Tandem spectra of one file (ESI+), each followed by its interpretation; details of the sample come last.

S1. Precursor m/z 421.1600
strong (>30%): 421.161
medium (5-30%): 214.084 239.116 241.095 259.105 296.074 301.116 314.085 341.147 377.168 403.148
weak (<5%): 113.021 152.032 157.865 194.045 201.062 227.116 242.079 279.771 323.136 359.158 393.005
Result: Losses from the precursor: H2O to 403.148, C6H12O6 to 241.095. Formula candidates: C18H26N2NaO8+ (score 0.09, explains 95%). Eluted at 1.2 min.

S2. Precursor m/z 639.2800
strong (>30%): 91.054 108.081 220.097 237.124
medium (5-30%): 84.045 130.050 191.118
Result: Fragments with one fitting formula: 130.050 C5H8NO3+, 108.081 C7H10N+, 91.054 C7H7+, 84.045 C4H6NO+. Commonly read as 91.054 (benzyl or tropylium), though other structures fit. Eluted at 1.5 min.

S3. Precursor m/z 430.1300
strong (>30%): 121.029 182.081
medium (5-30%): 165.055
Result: Formula candidates: C25H20NO6+ (score 0.41, explains 96%). Eluted at 1.6 min.

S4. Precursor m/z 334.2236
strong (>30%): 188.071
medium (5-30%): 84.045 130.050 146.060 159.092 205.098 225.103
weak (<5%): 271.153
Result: Fragments with one fitting formula: 159.092 C10H11N2+, 130.050 C5H8NO3+, 84.045 C4H6NO+. Eluted at 1.9 min.

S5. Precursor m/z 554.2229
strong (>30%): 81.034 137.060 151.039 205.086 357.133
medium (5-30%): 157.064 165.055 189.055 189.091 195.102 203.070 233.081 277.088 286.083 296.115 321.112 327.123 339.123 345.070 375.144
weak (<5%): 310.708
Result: [M+NH4]+ of C26H32O12; a weak lead is COc1cc(C2OCC(C(=O)c3ccc(OC4OC(CO)C(O)C(O)C4O)c(OC)c3)C2CO)ccc1O or something close to it. Eluted at 2.4 min.
Ranked candidates for C26H32O12 [M+NH4]+: 1-Hydroxypinoresinol 1-O-glucoside, COc1cc(C2OCC3(OC4OC(CO)C(O)C(O)C4O)C(c4ccc(O)c(OC)c4)OCC23)ccc1O 28% | COc1cc(C2OCC(C(=O)c3ccc(OC4OC(CO)C(O)C(O)C4O)c(OC)c3)C2CO)ccc1O 10% | 4beta-[(beta-glucopyranosyl)hydroxy]-pinoresinol, COc1cc(C2OC(OC3OC(CO)C(O)C(O)C3O)C3C(c4ccc(O)c(OC)c4)OCC23)ccc1O 4% | COc1cc(C(=O)C2COC(c3ccc(OC4OC(CO)C(O)C(O)C4O)c(OC)c3)C2CO)ccc1O 4% | something else 54%
Assigned peaks: 375.144: C20H23O7+ | 357.133: C20H21O6+ | 327.123: C19H19O5+ | 286.083: C16H14O5+• | 233.081: C13H13O4+ | 205.086: C12H13O3+ | 203.070: C12H11O3+ | 195.102: C11H15O3+ | 189.091: C12H13O2+ | 189.055: C11H9O3+ | 165.055: C9H9O3+ | 151.039: C8H7O3+ | 137.060: C8H9O2+ | 81.034: C5H5O+

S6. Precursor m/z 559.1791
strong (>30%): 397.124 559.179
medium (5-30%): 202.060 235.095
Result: Composition C26H32NaO12+; not identified further. This ion alone may not settle the call. Eluted at 2.4 min.

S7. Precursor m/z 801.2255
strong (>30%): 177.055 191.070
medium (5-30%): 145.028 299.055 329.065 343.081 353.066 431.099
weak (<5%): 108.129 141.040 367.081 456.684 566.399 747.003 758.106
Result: Ion C38H41O19+, likely [M+H]+ of C38H40O19; structure open. Eluted at 2.7 min.
Assigned peaks: 431.099: C21H19O10+ | 367.081: C20H15O7+ | 353.066: C19H13O7+ | 343.081: C18H15O7+ | 329.065: C17H13O7+ | 299.055: C16H11O6+ | 191.070: C11H11O3+ | 177.055: C10H9O3+ | 145.028: C9H5O2+

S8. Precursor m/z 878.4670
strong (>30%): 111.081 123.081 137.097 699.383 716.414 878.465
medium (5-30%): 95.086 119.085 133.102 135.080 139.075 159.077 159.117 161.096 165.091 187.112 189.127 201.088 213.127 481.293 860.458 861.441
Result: Losses from the precursor: NH3 to 861.441, H2O to 860.458, C6H10O5 to 716.414. Fragments with one fitting formula: 159.117 C12H15+, 159.077 C6H11N2O3+, 137.097 C9H13O+, 133.102 C10H13+, 123.081 C8H11O+, 119.085 C9H11+, 111.081 C7H11O+, 95.086 C7H11+. Eluted at 2.8 min.

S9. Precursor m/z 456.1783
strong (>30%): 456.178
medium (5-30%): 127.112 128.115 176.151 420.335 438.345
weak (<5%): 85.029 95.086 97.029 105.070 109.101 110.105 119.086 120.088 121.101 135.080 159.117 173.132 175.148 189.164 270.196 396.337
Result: Fragments with one fitting formula: 173.132 C13H17+, 159.117 C12H15+, 127.112 C8H15O+, 119.086 C9H11+, 109.101 C8H13+, 105.070 C8H9+, 97.029 C5H5O2+, 95.086 C7H11+, 85.029 C4H5O2+. Eluted at 2.8 min.

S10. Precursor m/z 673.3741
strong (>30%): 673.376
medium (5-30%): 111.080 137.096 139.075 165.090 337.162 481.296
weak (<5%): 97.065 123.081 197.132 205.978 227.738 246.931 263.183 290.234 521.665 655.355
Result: Fragments with one fitting formula: 137.096 C9H13O+, 123.081 C8H11O+, 111.080 C7H11O+, 97.065 C6H9O+. Eluted at 3.1 min.

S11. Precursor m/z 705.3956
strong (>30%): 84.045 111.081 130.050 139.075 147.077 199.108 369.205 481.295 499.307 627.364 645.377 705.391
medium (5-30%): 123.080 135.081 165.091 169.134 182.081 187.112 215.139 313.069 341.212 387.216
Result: Fragments with one fitting formula: 169.134 C9H17N2O+, 147.077 C5H11N2O3+, 135.081 C9H11O+, 130.050 C5H8NO3+, 123.080 C8H11O+, 111.081 C7H11O+, 84.045 C4H6NO+. Commonly read as 84.045 (glutamate or glutamine fragment), though other structures fit. Formula candidates: C37H57N2O11+ (score 0.12, explains 96%). Eluted at 3.2 min.

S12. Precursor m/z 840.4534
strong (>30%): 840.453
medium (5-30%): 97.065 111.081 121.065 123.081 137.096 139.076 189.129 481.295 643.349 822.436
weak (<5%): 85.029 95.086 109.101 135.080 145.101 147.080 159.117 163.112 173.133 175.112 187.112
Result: Fragments with one fitting formula: 173.133 C13H17+, 163.112 C11H15O+, 159.117 C12H15+, 145.101 C11H13+, 137.096 C9H13O+, 135.080 C9H11O+, 123.081 C8H11O+, 121.065 C8H9O+, 111.081 C7H11O+, 109.101 C8H13+, 97.065 C6H9O+, 95.086 C7H11+, 85.029 C4H5O2+. Eluted at 3.2 min.

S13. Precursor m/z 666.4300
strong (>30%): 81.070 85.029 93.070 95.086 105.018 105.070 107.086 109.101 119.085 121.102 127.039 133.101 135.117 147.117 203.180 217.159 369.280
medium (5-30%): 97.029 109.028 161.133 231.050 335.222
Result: Fragments with one fitting formula: 161.133 C12H17+, 147.117 C11H15+, 135.117 C10H15+, 133.101 C10H13+, 127.039 C6H7O3+, 119.085 C9H11+, 109.101 C8H13+, 109.028 C6H5O2+, 107.086 C8H11+, 105.070 C8H9+, 105.018 C3H5O4+, 97.029 C5H5O2+, 95.086 C7H11+, 93.070 C7H9+, 85.029 C4H5O2+, 81.070 C6H9+. Eluted at 3.3 min.

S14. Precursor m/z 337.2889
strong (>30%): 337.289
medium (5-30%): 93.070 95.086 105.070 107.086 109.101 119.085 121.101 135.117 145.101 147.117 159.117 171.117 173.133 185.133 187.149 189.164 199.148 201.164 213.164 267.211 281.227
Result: Ion formula probably C25H37+. Eluted at 3.3 min.
Assigned peaks: 337.289: precursor | 281.227: C21H29+ (C4H8 lost) | 267.211: C20H27+ (C5H10 lost) | 213.164: C16H21+ | 201.164: C15H21+ | 199.148: C15H19+ | 189.164: C14H21+ | 187.149: C14H19+ | 185.133: C14H17+ | 173.133: C13H17+ | 171.117: C13H15+ | 159.117: C12H15+ | 147.117: C11H15+ | 145.101: C11H13+ | 135.117: C10H15+ | 119.085: C9H11+ | 109.101: C8H13+ | 107.086: C8H11+ | 105.070: C8H9+ | 95.086: C7H11+ | 93.070: C7H9+

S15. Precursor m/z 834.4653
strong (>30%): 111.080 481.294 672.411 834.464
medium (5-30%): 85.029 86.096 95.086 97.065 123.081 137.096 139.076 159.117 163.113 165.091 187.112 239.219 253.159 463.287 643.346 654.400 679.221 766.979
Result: Losses from the precursor: C6H10O5 to 672.411, C6H12O6 to 654.400. Fragments with one fitting formula: 163.113 C11H15O+, 159.117 C12H15+, 123.081 C8H11O+, 111.080 C7H11O+, 97.065 C6H9O+, 95.086 C7H11+, 86.096 C5H12N+, 85.029 C4H5O2+. Eluted at 3.4 min.

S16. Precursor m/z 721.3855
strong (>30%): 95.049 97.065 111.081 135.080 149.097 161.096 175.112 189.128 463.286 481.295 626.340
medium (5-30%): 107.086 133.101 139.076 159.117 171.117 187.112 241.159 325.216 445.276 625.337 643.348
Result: Fragments with one fitting formula: 171.117 C13H15+, 159.117 C12H15+, 149.097 C10H13O+, 135.080 C9H11O+, 133.101 C10H13+, 111.081 C7H11O+, 107.086 C8H11+, 97.065 C6H9O+, 95.049 C6H7O+. Eluted at 3.5 min.

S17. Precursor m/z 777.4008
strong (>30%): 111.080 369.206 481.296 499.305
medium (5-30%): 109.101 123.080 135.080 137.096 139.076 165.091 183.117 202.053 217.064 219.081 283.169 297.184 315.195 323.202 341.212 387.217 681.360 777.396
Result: Fragments with one fitting formula: 137.096 C9H13O+, 111.080 C7H11O+, 109.101 C8H13+. Eluted at 3.6 min.

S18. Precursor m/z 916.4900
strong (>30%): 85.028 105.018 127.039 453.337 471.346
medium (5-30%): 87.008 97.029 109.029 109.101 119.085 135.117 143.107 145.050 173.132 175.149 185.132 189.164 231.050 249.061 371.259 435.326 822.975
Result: Ion C45H74NO18+, likely [M+NH4]+ of C45H70O18; structure open. Eluted at 3.6 min.
Assigned peaks: 471.346: C30H47O4+ | 453.337: C30H45O3+ | 435.326: C30H43O2+ | 371.259: C24H35O3+ | 249.061: C9H13O8+ | 231.050: C9H11O7+ | 189.164: C14H21+ | 185.132: C14H17+ | 175.149: C13H19+ | 173.132: C13H17+ | 145.050: C6H9O4+ | 143.107: C8H15O2+ | 135.117: C10H15+ | 127.039: C6H7O3+ | 119.085: C9H11+ | 109.101: C8H13+ | 109.029: C6H5O2+ | 105.018: C3H5O4+ | 97.029: C5H5O2+ | 87.008: C3H3O3+ | 85.028: C4H5O2+

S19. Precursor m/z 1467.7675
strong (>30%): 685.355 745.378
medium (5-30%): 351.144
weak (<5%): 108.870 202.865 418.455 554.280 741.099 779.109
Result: Composition C76H116NaO26+; not identified further. This ion alone may not settle the call. Much of the strong signal is not assigned to this ion. Eluted at 3.8 min.

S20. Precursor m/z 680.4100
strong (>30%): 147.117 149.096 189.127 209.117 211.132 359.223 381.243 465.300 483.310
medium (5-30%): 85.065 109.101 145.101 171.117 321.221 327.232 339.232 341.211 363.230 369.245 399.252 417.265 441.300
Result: Fragments with one fitting formula: 171.117 C13H15+, 149.096 C10H13O+, 147.117 C11H15+, 145.101 C11H13+, 109.101 C8H13+, 85.065 C5H9O+. Eluted at 3.9 min.

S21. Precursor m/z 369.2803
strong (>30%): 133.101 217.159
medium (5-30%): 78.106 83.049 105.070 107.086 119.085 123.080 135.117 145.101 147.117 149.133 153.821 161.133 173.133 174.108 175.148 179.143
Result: Formula candidates: C25H37O2+ (score 0.60, explains 84%). Assuming C25H37O2+: fragment formulas: 217.159 C15H21O+, 179.143 C12H19O+, 175.148 C13H19+, 173.133 C13H17+, 161.133 C12H17+, 149.133 C11H17+, 147.117 C11H15+, 145.101 C11H13+, 135.117 C10H15+, 133.101 C10H13+, 123.080 C8H11O+, 119.085 C9H11+, 107.086 C8H11+, 105.070 C8H9+, 83.049 C5H7O+. Eluted at 3.9 min.

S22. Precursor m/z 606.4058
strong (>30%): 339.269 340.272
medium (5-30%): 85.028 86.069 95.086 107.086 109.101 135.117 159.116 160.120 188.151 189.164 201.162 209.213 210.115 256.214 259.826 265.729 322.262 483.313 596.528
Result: Fragments with one fitting formula: 159.116 C12H15+, 135.117 C10H15+, 109.101 C8H13+, 107.086 C8H11+, 95.086 C7H11+, 85.028 C4H5O2+. Eluted at 4.0 min.

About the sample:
Organism: Cucumis melo
Acquired on: Q Exactive
Time: 5 days
Treatment: uninoculated control
Material: root, start section
Study: bacterized roots
